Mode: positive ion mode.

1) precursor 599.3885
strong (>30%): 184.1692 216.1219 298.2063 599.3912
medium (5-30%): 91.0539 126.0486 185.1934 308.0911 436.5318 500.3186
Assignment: Fragments with one fitting formula: 91.0539 C7H7+. Commonly read as 91.0539 (benzyl or tropylium), though other structures fit. Retention time: 3.2 min.

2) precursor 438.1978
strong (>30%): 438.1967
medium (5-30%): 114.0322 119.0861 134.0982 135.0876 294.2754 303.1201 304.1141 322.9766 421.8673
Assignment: Fragments with one fitting formula: 119.0861 C9H11+. Retention time: 6.1 min.

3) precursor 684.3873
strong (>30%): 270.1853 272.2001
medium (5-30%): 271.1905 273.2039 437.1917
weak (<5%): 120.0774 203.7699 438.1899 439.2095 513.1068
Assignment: Tentative formulas, best first: C42H54NO7+ 0.17. Retention time: 6.2 min.

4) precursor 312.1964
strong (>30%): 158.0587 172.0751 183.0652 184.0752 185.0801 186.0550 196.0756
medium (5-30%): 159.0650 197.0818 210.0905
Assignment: Tentative formulas, best first: C20H26NO2+ 0.67. Top candidate: [M+H]+ of C20H25NO2. Under C20H26NO2+: fragment formulas: 210.0905 C14H12NO+, 196.0756 C13H10NO+, 186.0550 C11H8NO2+, 172.0751 C11H10NO+, 158.0587 C10H8NO+. Retention time: 6.3 min.

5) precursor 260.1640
strong (>30%): 146.0599 [C9H8NO+] 175.0617 188.0688 [C11H10NO2+ (C5H12 lost)] 260.1639 [precursor]
medium (5-30%): 105.0524 109.0901 133.0508 147.0638 168.0556 176.0684
Assignment: Likely 2-heptyl-3-hydroxy-4(1H)-Quinolone, CCCCCCCc1nc2ccccc2c(O)c1O or a close isomer (C16H21NO2, [M+H]+). Class: Quinolines and derivatives. Confidence 0.75. Retention time: 7.0 min.
Chance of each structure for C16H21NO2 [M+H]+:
- 2-heptyl-3-hydroxy-4(1H)-Quinolone, CCCCCCCc1nc2ccccc2c(O)c1O (0.43)
- not listed (0.57)

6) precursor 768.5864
strong (>30%): 146.9809 184.0730 709.5159 [C41H74O7P+ (C3H9N lost)] 768.5891 [precursor]
medium (5-30%): 624.6111 [C43H78NO+] 627.5486 629.4705 707.5029 710.5239 766.5633
Assignment: A weak lead: PC O-36:4, C44H82NO7P, [M+H]+. Confidence 0.58. Retention time: 9.0 min.

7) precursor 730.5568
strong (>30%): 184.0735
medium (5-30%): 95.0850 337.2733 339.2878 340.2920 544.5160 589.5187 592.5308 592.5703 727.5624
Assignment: Fragments with one fitting formula: 95.0850 C7H11+. Retention time: 9.1 min.

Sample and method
Species named by the depositors: Homo sapiens
Acquired on: maXis
Preparation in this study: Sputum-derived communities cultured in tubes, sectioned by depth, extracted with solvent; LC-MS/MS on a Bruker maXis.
Material: sputum culture section
Data set: 3D WinCF Tubes
